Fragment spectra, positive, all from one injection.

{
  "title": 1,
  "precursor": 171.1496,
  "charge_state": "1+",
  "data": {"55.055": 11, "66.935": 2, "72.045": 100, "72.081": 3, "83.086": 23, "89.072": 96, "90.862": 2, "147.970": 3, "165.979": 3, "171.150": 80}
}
Ion C9H19N2O+, likely [M+H]+ of C9H18N2O; structure open. (p = 0.90). RT = 16.6 min.
Candidates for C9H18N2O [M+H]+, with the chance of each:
3-Cyclohexyl-1,1-dimethylurea, CN(C)C(=O)NC1CCCCC1 (0.28)
not listed (0.72)

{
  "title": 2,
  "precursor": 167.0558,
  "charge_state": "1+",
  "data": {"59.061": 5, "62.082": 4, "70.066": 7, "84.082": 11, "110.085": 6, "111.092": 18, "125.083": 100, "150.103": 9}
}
Fragments with one fitting formula: 59.061 C2H7N2+. RT = 16.7 min

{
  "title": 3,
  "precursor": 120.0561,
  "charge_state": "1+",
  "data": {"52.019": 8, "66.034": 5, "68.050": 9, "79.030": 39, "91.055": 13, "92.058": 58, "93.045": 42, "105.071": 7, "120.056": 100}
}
The ion is C6H6N3+. (p = 0.95). RT = 16.7 min

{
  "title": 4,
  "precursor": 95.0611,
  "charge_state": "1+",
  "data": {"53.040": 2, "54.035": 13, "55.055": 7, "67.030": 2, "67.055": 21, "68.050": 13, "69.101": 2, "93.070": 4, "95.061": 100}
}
Precursor loses HCN to 68.050. RT = 16.7 min

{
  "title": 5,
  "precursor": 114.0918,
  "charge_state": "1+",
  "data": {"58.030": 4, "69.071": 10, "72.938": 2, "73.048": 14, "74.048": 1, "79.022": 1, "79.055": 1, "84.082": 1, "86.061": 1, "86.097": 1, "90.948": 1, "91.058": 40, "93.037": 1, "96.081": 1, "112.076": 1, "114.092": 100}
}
The ion is C6H12NO+. RT = 16.9 min

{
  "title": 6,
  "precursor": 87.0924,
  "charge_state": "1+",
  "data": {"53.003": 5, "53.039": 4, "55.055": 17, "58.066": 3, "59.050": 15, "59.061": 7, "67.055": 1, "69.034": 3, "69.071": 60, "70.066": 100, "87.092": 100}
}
Ion C4H11N2+, likely [M+H]+ of C4H10N2; structure open. (p = 0.75). RT = 16.9 min.
Candidates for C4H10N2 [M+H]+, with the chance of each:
3-methylcyclopropane-1,2-diamine, CC1C(N)C1N (0.06)
2-methylpropanimidamide, CC(C)C(=N)N (0.03)
1-Aminopyrrolidine, NN1CCCC1 (0.03)
not listed (0.88)

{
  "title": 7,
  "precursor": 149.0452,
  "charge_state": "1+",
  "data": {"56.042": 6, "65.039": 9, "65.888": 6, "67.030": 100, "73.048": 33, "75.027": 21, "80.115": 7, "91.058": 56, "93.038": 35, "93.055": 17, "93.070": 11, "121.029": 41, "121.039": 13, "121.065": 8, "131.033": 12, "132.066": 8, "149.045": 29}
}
Fragments with one fitting formula: 93.055 C3H9O3+. RT = 16.9 min

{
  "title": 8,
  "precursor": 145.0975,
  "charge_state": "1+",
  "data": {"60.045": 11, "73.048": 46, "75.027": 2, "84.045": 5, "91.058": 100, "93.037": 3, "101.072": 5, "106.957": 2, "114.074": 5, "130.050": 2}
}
Tentative composition C6H13N2O2+. This ion alone may not settle the call. Some main peaks are unassigned, so the spectrum may be mixed. RT = 16.9 min

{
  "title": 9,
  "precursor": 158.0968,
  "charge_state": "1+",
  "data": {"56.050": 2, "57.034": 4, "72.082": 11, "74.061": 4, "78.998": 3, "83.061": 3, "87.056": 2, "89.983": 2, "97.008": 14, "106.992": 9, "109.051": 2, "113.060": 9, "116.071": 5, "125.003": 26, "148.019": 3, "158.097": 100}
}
Tentative composition C11H12N+. May be an in-source fragment. RT = 17.0 min

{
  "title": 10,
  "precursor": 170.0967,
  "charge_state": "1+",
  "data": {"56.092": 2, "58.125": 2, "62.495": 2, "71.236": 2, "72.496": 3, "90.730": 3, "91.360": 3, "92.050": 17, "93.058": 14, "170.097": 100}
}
The ion is C12H12N+. (p = 1.00). RT = 17.1 min

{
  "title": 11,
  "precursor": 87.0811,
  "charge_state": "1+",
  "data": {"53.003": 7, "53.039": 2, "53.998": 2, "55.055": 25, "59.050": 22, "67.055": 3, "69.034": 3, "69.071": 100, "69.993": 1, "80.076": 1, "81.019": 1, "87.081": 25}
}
Ion C5H11O+, likely [M+H]+ of C5H10O; structure open. (p = 0.88). RT = 17.1 min.
Candidates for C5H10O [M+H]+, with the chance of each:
Pentanal, CCCCC=O (0.37)
Cyclopentanol, OC1CCCC1 (0.06)
1-Penten-3-ol, C=CC(O)CC (0.05)
Tetrahydropyran, C1CCOCC1 (0.05)
not listed (0.47)

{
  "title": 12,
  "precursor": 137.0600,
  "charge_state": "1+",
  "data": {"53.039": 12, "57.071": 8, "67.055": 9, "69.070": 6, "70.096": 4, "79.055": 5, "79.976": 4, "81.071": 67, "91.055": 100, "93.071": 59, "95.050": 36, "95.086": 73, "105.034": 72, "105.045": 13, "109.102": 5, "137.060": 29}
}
[M+H]+ of C8H8O2; best candidate, uncertain: Methyl benzoate, COC(=O)c1ccccc1. Likely class: Benzene and substituted derivatives. (p = 0.65). RT = 17.2 min.
Candidates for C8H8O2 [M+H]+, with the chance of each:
Methyl benzoate, COC(=O)c1ccccc1 (0.65)
not listed (0.35)

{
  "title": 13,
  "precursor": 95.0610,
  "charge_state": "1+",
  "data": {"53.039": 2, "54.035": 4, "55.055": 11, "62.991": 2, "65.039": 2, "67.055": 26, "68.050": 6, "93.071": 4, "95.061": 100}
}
Ion C5H7N2+, likely [M+H]+ of C5H6N2; structure open. RT = 17.3 min

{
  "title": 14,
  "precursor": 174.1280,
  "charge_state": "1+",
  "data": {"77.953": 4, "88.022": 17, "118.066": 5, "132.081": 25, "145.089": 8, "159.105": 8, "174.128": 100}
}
Likely 2,2,4-Trimethyl-1,2-dihydroquinoline, CC1=CC(C)(C)Nc2ccccc21 or a close isomer (C12H15N, [M+H]+). Likely class: Quinolines and derivatives. (p = 0.85). RT = 17.3 min.
Candidates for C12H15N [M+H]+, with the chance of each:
2,2,4-Trimethyl-1,2-dihydroquinoline, CC1=CC(C)(C)Nc2ccccc21 (0.45)
not listed (0.55)

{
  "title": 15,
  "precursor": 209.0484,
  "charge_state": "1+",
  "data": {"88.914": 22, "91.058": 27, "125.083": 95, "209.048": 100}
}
Reads as siloxane background ion. A better scan would help confirm this. (p = 0.93). RT = 17.3 min

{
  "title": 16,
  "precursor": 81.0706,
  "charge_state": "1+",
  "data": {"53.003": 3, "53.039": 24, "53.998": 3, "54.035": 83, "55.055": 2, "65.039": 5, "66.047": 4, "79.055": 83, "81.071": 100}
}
Precursor loses C2H4 to 53.039. Fragments with one fitting formula: 79.055 C6H7+, 65.039 C5H5+. RT = 17.4 min

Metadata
Organism: Escherichia coli
Acquired on: Q Exactive HF
Study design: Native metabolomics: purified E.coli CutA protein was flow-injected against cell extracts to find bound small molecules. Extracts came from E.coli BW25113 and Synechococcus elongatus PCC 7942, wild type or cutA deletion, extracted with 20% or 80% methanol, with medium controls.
Extract: 80% methanol
Treatment: CutA protein flow injection
Genotype: cutA knockout
Title: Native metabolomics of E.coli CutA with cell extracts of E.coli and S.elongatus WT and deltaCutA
Tags: CutA, native metabolomics
